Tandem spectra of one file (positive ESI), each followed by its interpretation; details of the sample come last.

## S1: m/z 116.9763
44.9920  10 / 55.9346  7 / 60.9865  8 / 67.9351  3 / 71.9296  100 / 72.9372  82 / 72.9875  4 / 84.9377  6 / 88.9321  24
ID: Reads as inorganic or metal-containing ion.

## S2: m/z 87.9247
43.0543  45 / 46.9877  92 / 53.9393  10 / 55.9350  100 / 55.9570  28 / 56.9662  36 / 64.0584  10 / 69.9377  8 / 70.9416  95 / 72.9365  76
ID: Reads as inorganic or metal-containing ion.

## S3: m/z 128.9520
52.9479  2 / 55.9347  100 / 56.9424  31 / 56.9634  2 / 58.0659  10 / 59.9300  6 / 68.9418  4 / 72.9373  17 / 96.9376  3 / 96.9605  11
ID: Reads as inorganic or metal-containing ion.

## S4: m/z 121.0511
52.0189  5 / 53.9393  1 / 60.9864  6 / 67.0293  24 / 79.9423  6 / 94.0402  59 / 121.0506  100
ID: [M+H]+ of C5H4N4, probably Purine, c1ncc2nc[nH]c2n1. Class: Diazines.
Structure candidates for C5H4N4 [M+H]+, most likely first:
Purine, c1ncc2nc[nH]c2n1: 80%
4-aminopyrimidine-5-carbonitrile, N#Cc1cncnc1N: 4%
1H-pyrrolo[2,3-d]imidazol-5-imine, N=C1C=c2[nH]cnc2=N1: 3%
other: 13%
Peak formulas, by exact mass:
121.0506 precursor
94.0402 C4H4N3+
67.0293 C3H3N2+
52.0189 C3H2N+

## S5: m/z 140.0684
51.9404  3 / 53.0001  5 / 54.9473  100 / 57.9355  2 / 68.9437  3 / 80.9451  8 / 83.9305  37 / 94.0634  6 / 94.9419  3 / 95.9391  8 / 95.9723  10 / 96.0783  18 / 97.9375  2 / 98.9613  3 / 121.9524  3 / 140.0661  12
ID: Tentative composition C5H11NNaO2+. The call may need more than this one scan. Some main peaks are unassigned, so the spectrum may be mixed.

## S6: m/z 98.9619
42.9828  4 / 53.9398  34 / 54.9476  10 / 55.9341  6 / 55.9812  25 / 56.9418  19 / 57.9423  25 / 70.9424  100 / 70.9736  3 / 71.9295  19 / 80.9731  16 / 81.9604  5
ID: Reads as inorganic or metal-containing ion.

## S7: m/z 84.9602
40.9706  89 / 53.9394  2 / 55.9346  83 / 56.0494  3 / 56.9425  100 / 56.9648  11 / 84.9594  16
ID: Reads as inorganic or metal-containing ion.

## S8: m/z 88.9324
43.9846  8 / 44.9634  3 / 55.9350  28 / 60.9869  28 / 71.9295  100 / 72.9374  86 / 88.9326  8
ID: Reads as inorganic or metal-containing ion.

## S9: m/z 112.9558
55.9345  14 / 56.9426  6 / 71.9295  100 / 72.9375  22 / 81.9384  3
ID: Reads as inorganic or metal-containing ion.

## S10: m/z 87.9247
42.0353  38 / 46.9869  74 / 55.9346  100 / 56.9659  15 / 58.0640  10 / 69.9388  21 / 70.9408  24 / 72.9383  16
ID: Reads as inorganic or metal-containing ion.

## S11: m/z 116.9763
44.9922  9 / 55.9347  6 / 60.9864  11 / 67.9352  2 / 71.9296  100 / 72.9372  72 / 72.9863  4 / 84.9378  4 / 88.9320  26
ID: Reads as inorganic or metal-containing ion.

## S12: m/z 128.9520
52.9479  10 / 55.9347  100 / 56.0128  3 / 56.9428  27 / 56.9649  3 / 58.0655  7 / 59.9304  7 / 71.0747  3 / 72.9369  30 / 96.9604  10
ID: Reads as inorganic or metal-containing ion.

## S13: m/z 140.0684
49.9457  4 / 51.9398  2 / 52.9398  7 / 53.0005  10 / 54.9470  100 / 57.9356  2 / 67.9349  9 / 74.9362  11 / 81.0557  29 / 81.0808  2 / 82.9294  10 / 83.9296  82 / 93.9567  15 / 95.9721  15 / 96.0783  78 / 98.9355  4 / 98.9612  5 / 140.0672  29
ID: Tentative composition C5H11NNaO2+. The call may need more than this one scan. Some main peaks are unassigned, so the spectrum may be mixed.

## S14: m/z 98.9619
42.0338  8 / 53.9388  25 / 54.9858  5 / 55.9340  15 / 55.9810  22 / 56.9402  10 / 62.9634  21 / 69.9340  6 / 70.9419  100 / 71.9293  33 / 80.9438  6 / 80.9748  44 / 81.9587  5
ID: Reads as inorganic or metal-containing ion.

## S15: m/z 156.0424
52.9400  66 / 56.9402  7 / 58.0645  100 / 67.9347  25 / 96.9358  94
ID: Likely formula C3H10NO4P ([M+H]+, ion C3H11NO4P+). Some main peaks are unassigned, so the spectrum may be mixed.

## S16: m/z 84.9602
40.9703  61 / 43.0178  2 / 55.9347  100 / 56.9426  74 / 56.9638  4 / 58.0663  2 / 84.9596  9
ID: Reads as inorganic or metal-containing ion.

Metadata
Species: Homo sapiens
MS platform: 6545 Q-TOF LC/MS
Dose: 10 uL injection
Title: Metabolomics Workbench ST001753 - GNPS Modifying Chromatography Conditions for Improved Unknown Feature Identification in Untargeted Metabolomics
Tags: GNPS
Accession: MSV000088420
